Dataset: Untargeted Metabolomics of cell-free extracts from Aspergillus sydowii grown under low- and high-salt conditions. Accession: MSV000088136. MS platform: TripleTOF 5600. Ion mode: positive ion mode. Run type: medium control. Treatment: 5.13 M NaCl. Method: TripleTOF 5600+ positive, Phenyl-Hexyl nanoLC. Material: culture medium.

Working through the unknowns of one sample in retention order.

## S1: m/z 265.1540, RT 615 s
[120.080,55] C8H10N+,
[149.026,2],
[149.036,2] C7H5N2O2+,
[173.008,9],
[175.979,4],
[176.984,3],
[188.012,5],
[191.027,3],
[218.933,4],
[218.976,3],
[219.067,12],
[219.136,3],
[219.151,6] C13H19N2O+ (CH2O2 lost),
[247.034,4],
[247.129,16],
[265.154,100] C14H21N2O3+ precursor
ID: Ion C14H21N2O3+, likely [M+H]+ of C14H20N2O3; structure open. This scan alone may not settle the call.
Structure candidates for C14H20N2O3 [M+H]+, most likely first: Phenylalanylvaline, CC(C)C(NC(=O)C(N)Cc1ccccc1)C(=O)O, p=0.16; none of these, p=0.84

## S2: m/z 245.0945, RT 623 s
[86.097,9] C5H12N+,
[130.983,2],
[140.986,3],
[141.060,4],
[157.036,9],
[158.001,2],
[158.968,4],
[160.019,3],
[181.100,5],
[197.091,100] C9H13N2O3+ (CH4S lost),
[198.996,2],
[199.064,2],
[199.177,3],
[199.192,3],
[227.029,3],
[227.137,2],
[245.094,52] C10H17N2O3S+ precursor
ID: Ion C10H17N2O3S+, likely [M+H]+ of C10H16N2O3S; structure open. Class: Carboxylic acids and derivatives. This scan alone may not settle the call.
Structure candidates for C10H16N2O3S [M+H]+, most likely first: CSCCC1NC(=O)C2CC(O)CN2C1=O, p=0.35; CSCCC1N=C(O)C2CCC(O)N2C1=O (in silico), p=0.05; CSCCC1NC(=O)C2C(O)CCN2C1=O (in silico), p=0.03; none of these, p=0.57

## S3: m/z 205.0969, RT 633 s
[57.070,1] C4H9+,
[96.960,1],
[120.080,23] C8H10N+ (C3H3NO2 lost),
[131.051,1] C9H7O+ (C2H6N2O lost),
[132.071,1],
[132.082,3] C9H10N+ (C2H3NO2 lost),
[148.077,2],
[149.023,4],
[149.108,2] C9H13N2+ (C2O2 lost),
[149.133,1],
[158.962,1],
[160.074,3],
[177.102,19] C10H13N2O+ (CO lost),
[188.076,1],
[205.096,100] C11H13N2O2+ precursor
ID: Ion C11H13N2O2+, likely [M+H]+ of C11H12N2O2; structure open. Class: Carboxylic acids and derivatives.
Structure candidates for C11H12N2O2 [M+H]+, most likely first: O=C1CNC(=O)C(Cc2ccccc2)N1, p=0.08; N-(2-oxo-4-phenylpyrrolidin-3-yl)formamide, O=CNC1C(=O)NCC1c1ccccc1, p=0.03; none of these, p=0.89

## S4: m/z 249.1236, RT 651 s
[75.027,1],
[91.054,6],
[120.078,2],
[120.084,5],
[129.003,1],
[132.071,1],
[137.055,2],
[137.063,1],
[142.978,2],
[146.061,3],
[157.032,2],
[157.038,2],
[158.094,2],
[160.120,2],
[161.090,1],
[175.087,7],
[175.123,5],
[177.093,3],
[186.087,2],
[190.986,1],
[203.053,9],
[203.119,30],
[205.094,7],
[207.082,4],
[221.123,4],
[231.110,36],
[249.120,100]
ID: Reads as calcium adduct ion (CaC9H23NO4+).

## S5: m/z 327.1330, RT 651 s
[98.985,4],
[173.071,4] C10H9N2O+,
[174.990,2],
[201.101,100] C12H13N2O+,
[226.008,2],
[263.013,3],
[269.079,7] C16H13O4+ (C2H6N2 lost),
[281.049,4],
[281.078,8] C17H13O4+ (CH6N2 lost),
[286.055,6]
ID: Tentative composition C18H19N2O4+. The call may need more than this one scan.

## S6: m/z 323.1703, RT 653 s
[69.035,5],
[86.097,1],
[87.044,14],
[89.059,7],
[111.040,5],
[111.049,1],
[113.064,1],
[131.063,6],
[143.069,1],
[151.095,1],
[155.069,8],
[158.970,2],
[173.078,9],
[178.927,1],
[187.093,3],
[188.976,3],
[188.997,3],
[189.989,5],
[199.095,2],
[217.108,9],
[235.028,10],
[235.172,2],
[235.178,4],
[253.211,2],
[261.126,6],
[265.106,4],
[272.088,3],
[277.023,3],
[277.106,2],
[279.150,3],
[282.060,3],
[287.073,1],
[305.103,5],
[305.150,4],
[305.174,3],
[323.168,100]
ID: Tentative composition C14H27O8+. The call may need more than this one scan.

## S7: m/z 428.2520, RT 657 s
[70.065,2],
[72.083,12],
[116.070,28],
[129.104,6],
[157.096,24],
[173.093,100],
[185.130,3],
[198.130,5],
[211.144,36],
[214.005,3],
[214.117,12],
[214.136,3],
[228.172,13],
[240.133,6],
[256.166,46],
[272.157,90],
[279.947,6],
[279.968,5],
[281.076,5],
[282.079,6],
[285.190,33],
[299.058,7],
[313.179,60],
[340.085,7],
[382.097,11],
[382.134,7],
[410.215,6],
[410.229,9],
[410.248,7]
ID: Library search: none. No confident formula. By mass alone: 129.104 C6H13N2O+, 116.070 C5H10NO2+.

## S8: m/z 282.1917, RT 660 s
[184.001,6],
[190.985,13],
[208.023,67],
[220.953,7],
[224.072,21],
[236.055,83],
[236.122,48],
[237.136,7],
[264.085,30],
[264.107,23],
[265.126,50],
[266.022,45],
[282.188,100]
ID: Ion formula C12H28NO6+; adduct and structure open. This ion alone may not settle the call.

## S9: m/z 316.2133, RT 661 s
[159.065,6] C7H11O4+,
[176.092,15] C7H14NO4+,
[184.169,1],
[216.123,59] C10H18NO4+,
[260.149,3] C12H22NO5+ (C4H8 lost),
[316.211,100] C16H30NO5+ precursor
ID: Tentatively COC(=O)CCC(=O)OCCN1C(C)(C)CC(O)CC1(C)C (C16H29NO5, [M+H]+).
Structure candidates for C16H29NO5 [M+H]+, most likely first: COC(=O)CCC(=O)OCCN1C(C)(C)CC(O)CC1(C)C, p=0.64; C=C(CC(=O)OC)OOCCN1C(C)(C)CC(O)CC1(C)C, p=0.06; COC(=O)CCC(=O)OCCN1C(C)(C)CCC(O)C1(C)C, p=0.03; none of these, p=0.27

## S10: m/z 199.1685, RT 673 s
[69.072,42],
[71.053,11],
[111.118,100] C8H15+ (C4H8O2 lost),
[136.114,4],
[153.128,4],
[157.057,24],
[163.149,12] C12H19+ (2 H2O lost),
[171.076,8],
[199.167,100] C12H23O2+ precursor
ID: Ion formula C12H23O2+; adduct and structure open. This scan alone may not settle the call.

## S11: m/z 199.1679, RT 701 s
[57.074,5],
[69.071,22] C5H9+,
[111.043,15],
[111.117,100] C8H15+ (C4H8O2 lost),
[140.041,5],
[140.048,13],
[141.127,8] C9H17O+ (C3H6O lost),
[151.074,8],
[155.071,24],
[157.067,4],
[157.975,20],
[171.037,2],
[181.109,6],
[199.168,71] C12H23O2+ precursor
ID: Ion formula C12H23O2+; adduct and structure open. This scan alone may not settle the call.

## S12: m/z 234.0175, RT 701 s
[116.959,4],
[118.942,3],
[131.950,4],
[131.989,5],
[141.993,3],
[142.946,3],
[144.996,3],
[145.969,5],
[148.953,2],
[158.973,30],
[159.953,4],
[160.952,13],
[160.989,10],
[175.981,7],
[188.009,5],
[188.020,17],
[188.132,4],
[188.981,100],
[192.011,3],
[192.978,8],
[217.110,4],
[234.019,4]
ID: Reads as inorganic or metal-containing ion.

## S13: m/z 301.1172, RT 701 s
[142.123,10],
[202.110,2],
[223.084,2],
[247.082,4],
[283.029,4],
[283.105,100] C16H15N2O3+ (H2O lost),
[285.054,3],
[301.120,28] C16H17N2O4+ precursor
ID: Ion C16H17N2O4+, likely [M+H]+ of C16H16N2O4; structure open.

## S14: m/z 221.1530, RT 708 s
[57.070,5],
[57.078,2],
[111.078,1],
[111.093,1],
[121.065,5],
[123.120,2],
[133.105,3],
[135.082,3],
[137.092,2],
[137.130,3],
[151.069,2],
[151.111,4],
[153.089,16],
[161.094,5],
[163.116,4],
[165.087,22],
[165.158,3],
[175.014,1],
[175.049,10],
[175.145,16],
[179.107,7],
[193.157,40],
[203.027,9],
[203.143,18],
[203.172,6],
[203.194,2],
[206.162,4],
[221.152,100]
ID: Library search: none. No confident formula. Mass differences fit H2O to 203.143, C3H6 to 179.107, C5H8 to 153.089. By mass alone: 57.070 C4H9+.

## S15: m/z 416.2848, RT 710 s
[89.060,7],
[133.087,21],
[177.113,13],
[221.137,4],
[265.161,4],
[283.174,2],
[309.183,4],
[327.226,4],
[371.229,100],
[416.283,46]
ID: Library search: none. No confident formula. Mass differences fit C2H7N to 371.229. By mass alone: 89.060 C4H9O2+.
